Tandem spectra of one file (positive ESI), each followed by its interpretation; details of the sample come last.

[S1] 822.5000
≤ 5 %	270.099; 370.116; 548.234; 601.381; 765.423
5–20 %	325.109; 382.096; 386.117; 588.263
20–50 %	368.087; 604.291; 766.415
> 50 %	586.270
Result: Best ion formula, uncertain: C48H69N3NaO7+. A better scan would help confirm this. Retention 803 s.

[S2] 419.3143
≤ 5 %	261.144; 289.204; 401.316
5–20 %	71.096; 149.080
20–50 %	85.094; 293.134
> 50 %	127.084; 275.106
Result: Ion formula C26H43O4+; adduct and structure open. A better scan would help confirm this. Some main peaks are unassigned, so the spectrum may be mixed. Retention 806 s.

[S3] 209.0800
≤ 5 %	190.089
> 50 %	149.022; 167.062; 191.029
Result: Best ion formula, uncertain: C11H13O4+. A better scan would help confirm this. Some main peaks are unassigned, so the spectrum may be mixed. Retention 822 s.

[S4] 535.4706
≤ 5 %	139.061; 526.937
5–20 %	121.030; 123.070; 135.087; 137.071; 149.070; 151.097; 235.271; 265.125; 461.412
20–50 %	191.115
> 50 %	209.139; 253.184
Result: Ion formula C34H63O4+; adduct and structure open. A better scan would help confirm this. Retention 825 s.

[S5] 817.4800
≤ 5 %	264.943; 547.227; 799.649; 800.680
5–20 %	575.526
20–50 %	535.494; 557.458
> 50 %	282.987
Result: Best ion formula, uncertain: C40H75NaO13P+. A better scan would help confirm this. Retention 828 s.

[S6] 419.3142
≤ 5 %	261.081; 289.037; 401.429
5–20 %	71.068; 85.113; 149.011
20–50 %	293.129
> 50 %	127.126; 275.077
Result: Ion formula C26H43O4+; adduct and structure open. A better scan would help confirm this. Some main peaks are unassigned, so the spectrum may be mixed. Retention 831 s.

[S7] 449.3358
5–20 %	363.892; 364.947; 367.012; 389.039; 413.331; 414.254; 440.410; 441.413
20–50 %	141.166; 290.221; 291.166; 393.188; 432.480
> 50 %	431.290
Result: Best ion formula, uncertain: C26H45N2O4+. A better scan would help confirm this. Some main peaks are unassigned, so the spectrum may be mixed. Retention 835 s.

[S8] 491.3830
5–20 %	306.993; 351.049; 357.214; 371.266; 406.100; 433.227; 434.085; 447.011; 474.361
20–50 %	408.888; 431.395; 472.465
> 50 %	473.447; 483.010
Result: Best ion formula, uncertain: C29H51N2O4+. A better scan would help confirm this. Some main peaks are unassigned, so the spectrum may be mixed. Retention 840 s.

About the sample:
Species: Homo sapiens
MS platform: LTQ Velos ETD
Study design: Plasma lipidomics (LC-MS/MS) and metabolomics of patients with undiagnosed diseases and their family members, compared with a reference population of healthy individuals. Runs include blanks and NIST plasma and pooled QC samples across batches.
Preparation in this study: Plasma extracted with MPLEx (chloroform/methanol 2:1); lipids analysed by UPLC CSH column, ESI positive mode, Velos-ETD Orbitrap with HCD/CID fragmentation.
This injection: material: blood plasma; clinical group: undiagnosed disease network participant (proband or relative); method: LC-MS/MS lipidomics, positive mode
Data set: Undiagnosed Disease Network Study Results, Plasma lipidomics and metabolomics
